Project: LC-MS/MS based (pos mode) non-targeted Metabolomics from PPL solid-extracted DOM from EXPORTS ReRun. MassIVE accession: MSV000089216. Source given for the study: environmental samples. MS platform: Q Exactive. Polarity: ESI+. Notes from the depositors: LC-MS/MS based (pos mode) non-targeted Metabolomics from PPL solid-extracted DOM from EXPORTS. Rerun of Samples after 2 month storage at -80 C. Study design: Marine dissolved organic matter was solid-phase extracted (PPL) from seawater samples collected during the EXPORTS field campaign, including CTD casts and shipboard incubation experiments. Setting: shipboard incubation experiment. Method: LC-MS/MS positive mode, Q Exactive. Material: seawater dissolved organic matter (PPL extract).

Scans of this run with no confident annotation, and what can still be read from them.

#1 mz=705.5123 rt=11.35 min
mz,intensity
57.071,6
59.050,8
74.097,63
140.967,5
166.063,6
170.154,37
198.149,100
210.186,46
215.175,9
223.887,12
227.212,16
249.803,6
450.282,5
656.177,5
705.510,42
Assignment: Ion formula C36H74NaO11+; adduct and structure open. This ion alone may not settle the call. Some main peaks are unassigned, so the spectrum may be mixed.

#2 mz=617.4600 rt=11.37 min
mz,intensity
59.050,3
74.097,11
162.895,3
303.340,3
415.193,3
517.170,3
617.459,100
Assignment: Ion formula C32H66NaO9+; adduct and structure open. This ion alone may not settle the call.

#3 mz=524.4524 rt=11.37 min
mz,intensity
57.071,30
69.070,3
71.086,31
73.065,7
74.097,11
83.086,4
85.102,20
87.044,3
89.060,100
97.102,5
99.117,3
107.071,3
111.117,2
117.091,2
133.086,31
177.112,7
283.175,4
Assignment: Tentatively CCCCCCCCCCCCCCCCOCCOCCOCCOCCOCCOCCO or a related isomer (C28H58O7, [M+NH4]+). Confidence 0.67.
Annotated peaks: 97.102: C7H13+; 85.102: C6H13+; 73.065: C4H9O+; 71.086: C5H11+; 57.071: C4H9+
Ranked candidates for C28H58O7 [M+NH4]+: CCCCCCCCCCCCCCCCOCCOCCOCCOCCOCCOCCO (0.67); something else (0.33)

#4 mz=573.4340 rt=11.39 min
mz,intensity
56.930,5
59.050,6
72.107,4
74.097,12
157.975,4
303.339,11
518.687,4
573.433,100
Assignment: Ion formula C30H62NaO8+; adduct and structure open. This ion alone may not settle the call.

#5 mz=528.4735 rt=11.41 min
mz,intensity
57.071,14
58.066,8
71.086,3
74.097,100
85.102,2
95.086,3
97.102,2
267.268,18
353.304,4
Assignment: Fragments with one fitting formula: 74.097 C4H12N+. Ranked ion formulas (unconfirmed): C30H62N3O4+, score 0.16.

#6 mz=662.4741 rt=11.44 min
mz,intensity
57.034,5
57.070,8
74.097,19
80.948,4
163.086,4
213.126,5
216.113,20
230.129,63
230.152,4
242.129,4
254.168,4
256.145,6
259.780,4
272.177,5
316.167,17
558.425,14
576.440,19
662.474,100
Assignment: Fragments with one fitting formula: 74.097 C4H12N+, 57.070 C4H9+.

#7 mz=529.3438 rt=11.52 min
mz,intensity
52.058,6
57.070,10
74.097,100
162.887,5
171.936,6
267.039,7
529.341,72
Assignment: Fragments with one fitting formula: 74.097 C4H12N+, 57.070 C4H9+.

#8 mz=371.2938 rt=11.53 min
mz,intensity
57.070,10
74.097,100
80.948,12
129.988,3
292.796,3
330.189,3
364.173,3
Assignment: Fragments with one fitting formula: 74.097 C4H12N+, 57.070 C4H9+.

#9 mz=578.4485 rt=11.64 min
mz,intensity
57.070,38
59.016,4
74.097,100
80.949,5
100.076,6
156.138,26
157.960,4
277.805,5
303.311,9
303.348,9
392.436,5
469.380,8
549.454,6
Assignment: Fragments with one fitting formula: 100.076 C5H10NO+, 74.097 C4H12N+, 57.070 C4H9+.

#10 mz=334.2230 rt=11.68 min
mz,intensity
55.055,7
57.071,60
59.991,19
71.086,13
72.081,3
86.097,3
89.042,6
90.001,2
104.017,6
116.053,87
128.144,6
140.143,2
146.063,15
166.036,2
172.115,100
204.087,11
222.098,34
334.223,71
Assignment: Fragments with one fitting formula: 128.144 C8H18N+, 71.086 C5H11+.

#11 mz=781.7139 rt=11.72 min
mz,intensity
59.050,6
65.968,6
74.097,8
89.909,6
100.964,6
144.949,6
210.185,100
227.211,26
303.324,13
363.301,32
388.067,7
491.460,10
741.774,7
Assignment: Fragments with one fitting formula: 74.097 C4H12N+, 59.050 C3H7O+.

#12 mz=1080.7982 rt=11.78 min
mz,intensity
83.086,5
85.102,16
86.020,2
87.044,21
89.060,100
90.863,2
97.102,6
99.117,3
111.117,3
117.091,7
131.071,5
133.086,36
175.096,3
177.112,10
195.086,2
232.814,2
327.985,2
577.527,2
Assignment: Likely formula C54H110O19 ([M+NH4]+, ion C54H114NO19+). Confidence 0.88.
Annotated peaks: 177.112: C8H17O4+; 133.086: C6H13O3+; 131.071: C6H11O3+; 117.091: C6H13O2+; 97.102: C7H13+; 89.060: C4H9O2+; 87.044: C4H7O2+; 85.102: C6H13+; 83.086: C6H11+
Ranked candidates for C54H110O19 [M+NH4]+: CCCCCCCCCCCCCCCCCCOCCOCCOCCOCCOCCOCCOCCOCCOCCOCCOCCOCCOCCOCCOCCOCCOCCOCCO (0.48); something else (0.52)

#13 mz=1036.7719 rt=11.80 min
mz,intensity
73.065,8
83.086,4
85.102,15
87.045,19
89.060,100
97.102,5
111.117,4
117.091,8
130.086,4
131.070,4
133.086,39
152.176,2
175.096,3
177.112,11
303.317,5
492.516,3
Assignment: Likely formula C52H106O18 ([M+NH4]+, ion C52H110NO18+). Confidence 0.83.
Annotated peaks: 177.112: C8H17O4+; 133.086: C6H13O3+; 117.091: C6H13O2+; 97.102: C7H13+; 89.060: C4H9O2+; 87.045: C4H7O2+; 85.102: C6H13+; 83.086: C6H11+; 73.065: C4H9O+
Ranked candidates for C52H106O18 [M+NH4]+: CCCCCCCCCCCCCCCCCCOCCOCCOCCOCCOCCOCCOCCOCCOCCOCCOCCOCCOCCOCCOCCOCCOCCO (0.48); something else (0.52)

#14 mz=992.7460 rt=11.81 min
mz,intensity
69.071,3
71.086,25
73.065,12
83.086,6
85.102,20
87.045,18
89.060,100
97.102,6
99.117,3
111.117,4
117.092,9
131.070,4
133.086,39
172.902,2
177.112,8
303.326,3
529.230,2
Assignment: Tentatively CCCCCCCCCCCCCCCCCCOCCOCCOCCOCCOCCOCCOCCOCCOCCOCCOCCOCCOCCOCCOCCOCCO or a related isomer (C50H102O17, [M+NH4]+). Confidence 0.51.
Annotated peaks: 177.112: C8H17O4+; 133.086: C6H13O3+; 117.092: C6H13O2+; 97.102: C7H13+; 89.060: C4H9O2+; 87.045: C4H7O2+; 85.102: C6H13+; 83.086: C6H11+; 73.065: C4H9O+; 71.086: C5H11+
Ranked candidates for C50H102O17 [M+NH4]+: CCCCCCCCCCCCCCCCCCOCCOCCOCCOCCOCCOCCOCCOCCOCCOCCOCCOCCOCCOCCOCCOCCO (0.51); CC(C)CCCCCCCCCCCCCCCOCCOCCOCCOCCOCCOCCOCCOCCOCCOCCOCCOCCOCCOCCOCCOCCO (0.04); something else (0.45)

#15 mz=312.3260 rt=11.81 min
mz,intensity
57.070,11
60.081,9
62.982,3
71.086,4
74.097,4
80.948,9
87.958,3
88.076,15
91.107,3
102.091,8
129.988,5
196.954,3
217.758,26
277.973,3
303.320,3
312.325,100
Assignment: Fragments with one fitting formula: 102.091 C5H12NO+, 88.076 C4H10NO+, 74.097 C4H12N+, 60.081 C3H10N+, 57.070 C4H9+.

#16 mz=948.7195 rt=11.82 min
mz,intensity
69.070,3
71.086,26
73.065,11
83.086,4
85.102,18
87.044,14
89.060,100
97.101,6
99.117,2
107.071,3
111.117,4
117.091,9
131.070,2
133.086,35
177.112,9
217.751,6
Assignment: Likely formula C48H98O16 ([M+NH4]+, ion C48H102NO16+). Confidence 0.86.
Annotated peaks: 177.112: C8H17O4+; 133.086: C6H13O3+; 117.091: C6H13O2+; 111.117: C8H15+; 97.101: C7H13+; 89.060: C4H9O2+; 87.044: C4H7O2+; 85.102: C6H13+; 83.086: C6H11+; 73.065: C4H9O+; 71.086: C5H11+
Ranked candidates for C48H98O16 [M+NH4]+: CCCCCCCCCCCCCCCCCCOCCOCCOCCOCCOCCOCCOCCOCCOCCOCCOCCOCCOCCOCCOCCO (0.48); something else (0.52)

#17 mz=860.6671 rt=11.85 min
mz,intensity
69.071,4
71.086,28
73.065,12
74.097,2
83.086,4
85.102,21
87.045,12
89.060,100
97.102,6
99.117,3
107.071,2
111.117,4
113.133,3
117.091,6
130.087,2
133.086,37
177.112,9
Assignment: Tentatively CCCCCCCCCCCCCCCCCCOCCOCCOCCOCCOCCOCCOCCOCCOCCOCCOCCOCCOCCO or a related isomer (C44H90O14, [M+NH4]+). Confidence 0.50.
Annotated peaks: 177.112: C8H17O4+; 133.086: C6H13O3+; 117.091: C6H13O2+; 97.102: C7H13+; 89.060: C4H9O2+; 87.045: C4H7O2+; 85.102: C6H13+; 73.065: C4H9O+; 71.086: C5H11+; 69.071: C5H9+
Ranked candidates for C44H90O14 [M+NH4]+: CCCCCCCCCCCCCCCCCCOCCOCCOCCOCCOCCOCCOCCOCCOCCOCCOCCOCCOCCO (0.50); something else (0.50)

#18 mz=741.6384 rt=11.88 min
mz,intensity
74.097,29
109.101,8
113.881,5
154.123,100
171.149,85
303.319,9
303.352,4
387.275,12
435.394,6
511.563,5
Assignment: Fragments with one fitting formula: 154.123 C9H16NO+, 109.101 C8H13+, 74.097 C4H12N+.

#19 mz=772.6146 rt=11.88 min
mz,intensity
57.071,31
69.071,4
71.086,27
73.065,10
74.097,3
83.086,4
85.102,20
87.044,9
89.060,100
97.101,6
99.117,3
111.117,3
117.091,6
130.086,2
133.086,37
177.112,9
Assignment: Tentatively CCCCCCCCCCCCCCCCCCOCCOCCOCCOCCOCCOCCOCCOCCOCCOCCOCCO or a related isomer (C40H82O12, [M+NH4]+). Class: Organooxygen compounds. Confidence 0.59.
Annotated peaks: 177.112: C8H17O4+; 133.086: C6H13O3+; 117.091: C6H13O2+; 97.101: C7H13+; 89.060: C4H9O2+; 87.044: C4H7O2+; 85.102: C6H13+; 83.086: C6H11+; 73.065: C4H9O+; 71.086: C5H11+; 69.071: C5H9+; 57.071: C4H9+
Ranked candidates for C40H82O12 [M+NH4]+: CCCCCCCCCCCCCCCCCCOCCOCCOCCOCCOCCOCCOCCOCCOCCOCCOCCO (0.59); something else (0.41)

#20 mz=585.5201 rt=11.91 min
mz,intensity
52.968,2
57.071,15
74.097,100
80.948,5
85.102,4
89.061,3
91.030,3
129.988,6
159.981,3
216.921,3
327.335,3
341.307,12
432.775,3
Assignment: Ranked ion formulas (unconfirmed): C34H69N2O5+, score 0.62. If C34H69N2O5+: fragment formulas: 341.307 C21H41O3+, 74.097 C4H12N+, 57.071 C4H9+.

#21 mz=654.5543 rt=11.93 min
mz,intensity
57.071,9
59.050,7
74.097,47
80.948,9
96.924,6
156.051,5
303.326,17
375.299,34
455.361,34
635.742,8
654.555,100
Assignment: Fragments with one fitting formula: 74.097 C4H12N+, 59.050 C3H7O+.

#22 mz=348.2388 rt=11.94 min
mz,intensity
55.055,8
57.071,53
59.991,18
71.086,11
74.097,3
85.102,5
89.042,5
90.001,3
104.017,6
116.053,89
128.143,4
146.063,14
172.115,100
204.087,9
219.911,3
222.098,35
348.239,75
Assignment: Fragments with one fitting formula: 85.102 C6H13+, 71.086 C5H11+.

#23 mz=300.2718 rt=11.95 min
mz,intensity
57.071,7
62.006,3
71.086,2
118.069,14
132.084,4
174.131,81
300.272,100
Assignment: Tentative composition C18H38NS+. Confidence 0.90.
Annotated peaks: 300.272: precursor; 174.131: C9H20NS+; 132.084: C6H14NS+; 118.069: C5H12NS+; 57.071: C4H9+

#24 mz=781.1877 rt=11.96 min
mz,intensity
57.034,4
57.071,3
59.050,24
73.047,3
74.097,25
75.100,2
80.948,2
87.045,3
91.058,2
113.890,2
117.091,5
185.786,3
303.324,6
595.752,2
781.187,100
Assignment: Fragments with one fitting formula: 117.091 C6H13O2+, 87.045 C4H7O2+, 74.097 C4H12N+.

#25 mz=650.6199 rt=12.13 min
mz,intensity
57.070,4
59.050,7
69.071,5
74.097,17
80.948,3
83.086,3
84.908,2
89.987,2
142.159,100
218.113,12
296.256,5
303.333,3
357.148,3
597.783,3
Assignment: Fragments with one fitting formula: 142.159 C9H20N+. Ranked ion formulas (unconfirmed): C40H80N3O3+, score 0.25.
